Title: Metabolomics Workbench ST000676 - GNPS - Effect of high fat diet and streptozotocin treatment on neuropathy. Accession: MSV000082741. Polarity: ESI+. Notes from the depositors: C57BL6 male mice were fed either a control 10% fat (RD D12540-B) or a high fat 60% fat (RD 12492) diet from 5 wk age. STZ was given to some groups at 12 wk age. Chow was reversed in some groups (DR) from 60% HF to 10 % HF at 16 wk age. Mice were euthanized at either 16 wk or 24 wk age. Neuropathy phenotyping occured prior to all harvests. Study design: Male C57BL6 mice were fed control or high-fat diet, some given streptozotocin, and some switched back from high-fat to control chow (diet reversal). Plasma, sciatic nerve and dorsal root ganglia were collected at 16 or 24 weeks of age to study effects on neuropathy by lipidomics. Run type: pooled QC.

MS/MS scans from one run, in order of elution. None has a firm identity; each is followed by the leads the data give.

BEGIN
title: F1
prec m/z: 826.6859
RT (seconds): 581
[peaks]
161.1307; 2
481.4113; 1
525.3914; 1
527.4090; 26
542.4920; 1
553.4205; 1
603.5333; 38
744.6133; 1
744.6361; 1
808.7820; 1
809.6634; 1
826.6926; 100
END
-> Best ion formula, uncertain: C52H92NO6+.
Peak assignments: m/z 826.6926 C52H92NO6+ (precursor); m/z 603.5333 C39H71O4+; m/z 527.4090 C34H55O4+

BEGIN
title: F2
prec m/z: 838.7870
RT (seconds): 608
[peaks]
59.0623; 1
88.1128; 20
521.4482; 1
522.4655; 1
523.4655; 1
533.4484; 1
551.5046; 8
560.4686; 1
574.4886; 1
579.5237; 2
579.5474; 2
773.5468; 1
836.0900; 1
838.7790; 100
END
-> Best ion formula, uncertain: C52H104NO6+. This scan alone may not settle the call.
Peak assignments: m/z 838.7790 C52H104NO6+ (precursor); m/z 551.5046 C35H67O4+

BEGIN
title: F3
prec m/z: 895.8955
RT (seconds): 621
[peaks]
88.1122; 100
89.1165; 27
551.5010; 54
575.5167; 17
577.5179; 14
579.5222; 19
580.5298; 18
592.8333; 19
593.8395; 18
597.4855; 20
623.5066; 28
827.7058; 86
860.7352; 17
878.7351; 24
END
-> Fragments with one fitting formula: 88.1122 C5H14N+. Formula: undetermined. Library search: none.

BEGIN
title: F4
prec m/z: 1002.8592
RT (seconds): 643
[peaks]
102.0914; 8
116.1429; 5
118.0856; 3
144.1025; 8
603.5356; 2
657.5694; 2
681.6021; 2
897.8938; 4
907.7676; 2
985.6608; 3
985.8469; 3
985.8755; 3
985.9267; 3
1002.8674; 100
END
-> Fragments with one fitting formula: 144.1025 C7H14NO2+, 118.0856 C5H12NO2+, 116.1429 C7H18N+. Formula: undetermined. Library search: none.

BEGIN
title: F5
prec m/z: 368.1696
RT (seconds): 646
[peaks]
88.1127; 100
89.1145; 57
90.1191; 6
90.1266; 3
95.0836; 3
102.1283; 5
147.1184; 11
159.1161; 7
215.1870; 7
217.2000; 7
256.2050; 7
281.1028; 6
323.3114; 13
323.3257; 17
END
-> Fragments with one fitting formula: 159.1161 C12H15+, 88.1127 C5H14N+. Formula: undetermined. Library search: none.

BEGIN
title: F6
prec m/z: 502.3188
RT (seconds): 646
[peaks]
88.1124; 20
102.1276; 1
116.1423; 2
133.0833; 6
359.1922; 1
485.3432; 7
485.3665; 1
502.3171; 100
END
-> Fragments with one fitting formula: 116.1423 C7H18N+, 88.1124 C5H14N+. Formula: undetermined. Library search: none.

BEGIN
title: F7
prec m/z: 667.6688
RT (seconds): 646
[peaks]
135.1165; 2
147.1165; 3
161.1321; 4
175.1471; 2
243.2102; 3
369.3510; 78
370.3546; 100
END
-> Formula candidates: C42H87N2O3+ (74% of fragment height). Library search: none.
